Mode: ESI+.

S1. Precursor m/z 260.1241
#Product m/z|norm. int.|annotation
55.0551|1711|C4H7+
56.0503|1675|C3H6N+
60.0565|628|
67.0552|626|C5H7+
69.0343|562|C4H5O+
70.0659|1704|C4H8N+
71.0499|763|C4H7O+
72.0815|591|C4H10N+
72.9379|604|
74.0605|862|C3H8NO+
81.0344|793|C5H5O+
82.0658|697|C5H8N+
83.0499|578|C5H7O+
84.0451|671|C4H6NO+
84.0814|10000|C5H10N+
85.0848|653|
86.0607|2201|C4H8NO+
86.0970|1721|C5H12N+
87.0447|1942|C4H7O2+
129.1025|541|C6H13N2O+
130.0865|966|C6H12NO2+
145.0738|465|
146.0925|1705|C5H12N3O2+
160.0871|497|C9H10N3+
200.1029|517|C8H14N3O3+ (C2H4O2 lost)
214.1439|545|
242.1132|583|
260.1241|4294|C10H18N3O5+ (precursor)
Interpretation: Ion formula probably C10H18N3O5+. The spectrum may be mixed. Observed at 2.9 min. Collision energy 60.

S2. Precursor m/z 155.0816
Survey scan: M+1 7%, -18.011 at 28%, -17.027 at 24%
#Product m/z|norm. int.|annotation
51.9409|219|
54.0347|291|
67.0425|203|
67.9357|574|
68.0503|927|C4H6N+ (C3H5NO2 lost)
68.9435|374|
72.9379|3987|
81.0456|204|
82.0658|448|C5H8N+ (C2H3NO2 lost)
83.0611|205|
90.9483|1292|
95.0609|10000|C5H7N2+ (C2H4O2 lost)
96.0642|235|
96.9382|343|
97.0289|707|C5H5O2+ (C2H6N2 lost)
109.0765|1283|C6H9N2+ (CH2O2 lost)
110.0605|554|C6H8NO+ (CH3NO lost)
110.0717|659|
113.9639|948|
114.9486|314|
131.9744|528|
132.9588|709|
137.0710|3359|C7H9N2O+ (H2O lost)
138.0552|1250|C7H8NO2+ (NH3 lost)
155.0815|1127|C7H11N2O2+ (precursor)
Interpretation: Ion C7H11N2O2+, likely [M+H]+ of C7H10N2O2; structure open. Observed at 2.7 min. Collision energy 60.
Ranked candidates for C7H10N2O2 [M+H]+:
- 21% 3-(1-methylimidazol-4-yl)propanoic acid, Cn1cnc(CCC(=O)O)c1
- 79% not listed

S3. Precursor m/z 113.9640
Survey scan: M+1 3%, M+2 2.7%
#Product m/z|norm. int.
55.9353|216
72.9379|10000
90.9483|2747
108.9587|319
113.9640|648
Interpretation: Reads as inorganic or metal-containing ion. Observed at 2.7 min. Collision energy 60.

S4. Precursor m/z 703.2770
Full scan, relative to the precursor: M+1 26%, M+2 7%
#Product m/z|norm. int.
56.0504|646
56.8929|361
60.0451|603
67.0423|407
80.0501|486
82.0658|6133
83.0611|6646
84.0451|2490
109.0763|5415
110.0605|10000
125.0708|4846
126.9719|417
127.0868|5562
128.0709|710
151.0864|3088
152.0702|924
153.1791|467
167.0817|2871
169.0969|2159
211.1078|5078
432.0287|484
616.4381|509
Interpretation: Small ions: 128.0709 C6H10NO2+, 127.0868 C6H11N2O+, 110.0605 C6H8NO+, 109.0763 C6H9N2+, 84.0451 C4H6NO+, 83.0611 C4H7N2+, 82.0658 C5H8N+, 60.0451 C2H6NO+. Often a marker: 84.0451 (glutamate or glutamine fragment); isomers are possible. No confident formula. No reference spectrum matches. Observed at 2.7 min. Collision energy 60.

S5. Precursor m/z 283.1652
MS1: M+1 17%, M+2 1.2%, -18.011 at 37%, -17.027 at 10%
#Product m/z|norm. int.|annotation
53.0395|252|
55.0551|6431|C4H7+
55.9353|211|
56.0504|595|C3H6N+
59.0500|1404|C3H7O+
70.0659|375|
72.9379|555|
83.0610|10000|C4H7N2+
84.0813|1179|C5H10N+
95.0607|244|
101.0602|1313|C5H9O2+
114.9615|587|
137.1072|269|
183.1126|1763|
208.8833|327|
283.1650|9453|C14H23N2O4+ (precursor)
Interpretation: Ion formula probably C14H23N2O4+. This ion alone may not settle the call. Observed at 3.0 min. Collision energy 60.

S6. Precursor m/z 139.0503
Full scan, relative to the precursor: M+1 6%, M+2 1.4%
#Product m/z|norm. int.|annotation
54.9478|1068|
56.9431|731|
57.9357|1578|
66.0347|2123|C4H4N+ (C2H3NO2 lost)
68.0503|880|C4H6N+ (C2HNO2 lost)
70.9426|1090|
72.9379|863|
80.9458|328|
88.9531|298|
93.0453|10000|C5H5N2+ (CH2O2 lost)
94.0485|237|
95.0610|2571|C5H7N2+ (CO2 lost)
97.0403|482|C4H5N2O+ (C2H2O lost)
111.9686|531|
113.9642|307|
116.9661|296|
116.9730|1059|
121.0399|9707|C6H5N2O+ (H2O lost)
122.0435|233|
129.9794|279|
131.9745|235|
139.0503|5645|C6H7N2O2+ (precursor)
Interpretation: [M+H]+ of C6H6N2O2; best candidate, uncertain: Urocanic acid, O=C(O)C=Cc1cnc[nH]1. Class: Azoles. Observed at 2.6 min. Collision energy 60.
Ranked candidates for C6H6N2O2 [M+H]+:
- 54% Urocanic acid, O=C(O)C=Cc1cnc[nH]1
- 28% 2-(2H-pyrimidin-5-ylidene)acetic acid, O=C(O)C=C1C=NCN=C1
- 7% 2-(1H-pyrimidin-6-ylidene)acetic acid, O=C(O)C=C1C=CN=CN1
- 11% not listed

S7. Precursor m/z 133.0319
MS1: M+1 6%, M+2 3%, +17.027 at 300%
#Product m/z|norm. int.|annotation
53.0395|811|C4H5+ (CH4O2S lost)
57.0344|746|C3H5O+ (C2H4OS lost)
57.9357|1770|
58.9959|1866|C2H3S+ (C3H6O2 lost)
61.0115|10000|C2H5S+ (C3H4O2 lost)
70.9958|318|
72.0036|1453|
72.9379|1215|
73.9305|1843|
73.9383|855|
74.9383|1810|
74.9906|467|C2H3OS+ (C3H6O lost)
75.0271|362|
77.0063|585|C2H5OS+ (C3H4O lost)
85.0113|1099|C4H5S+ (CH4O2 lost)
85.0291|907|C4H5O2+ (CH4S lost)
87.0269|9424|C4H7S+ (CH2O2 lost)
90.9483|517|
91.0219|269|
91.9488|321|
92.9001|474|
92.9487|700|
97.0081|434|
105.0009|475|C3H5O2S+ (C2H4 lost)
105.0372|316|
115.9646|365|
133.0320|2959|C5H9O2S+ (precursor)
Interpretation: Ion C5H9O2S+, likely [M+H]+ of C5H8O2S; structure open. Observed at 2.6 min. Collision energy 60.
Ranked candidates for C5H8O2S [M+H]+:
- 42% 3-methylsulfanyloxolan-2-one, CSC1CCOC1=O
- 58% not listed

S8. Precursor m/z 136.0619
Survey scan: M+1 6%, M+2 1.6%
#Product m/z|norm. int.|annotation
55.9352|203|
56.9431|251|
67.0300|245|C3H3N2+ (C2H3N3 lost)
71.9301|151|
72.9379|575|
76.9337|169|
90.9482|339|
91.0551|55|
92.0249|497|C4H2N3+ (CH4N2 lost)
94.0406|645|C4H4N3+ (CH2N2 lost)
94.9437|51|
95.0609|872|
108.9587|61|
109.0512|189|C4H5N4+ (HCN lost)
109.0764|107|
119.0355|2527|C5H3N4+ (NH3 lost)
136.0619|10000|C5H6N5+ (precursor)
Interpretation: Composition C5H6N5+; not identified further. This scan alone may not settle the call. Observed at 2.6 min. Collision energy 60.

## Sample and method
Species: Rattus norvegicus
Acquired on: Thermo Q Exactive Orbitrap
This injection: time: 2 weeks; health: CCl4-induced liver fibrosis; dose: 0.07875 g/kg body weight; treatment: Rhododendron molle extract; material: feces; chromatography: Reversed phase; ACQUITY UPLC HSS T3 (100 x 2.1mm, 1.8um)
Title: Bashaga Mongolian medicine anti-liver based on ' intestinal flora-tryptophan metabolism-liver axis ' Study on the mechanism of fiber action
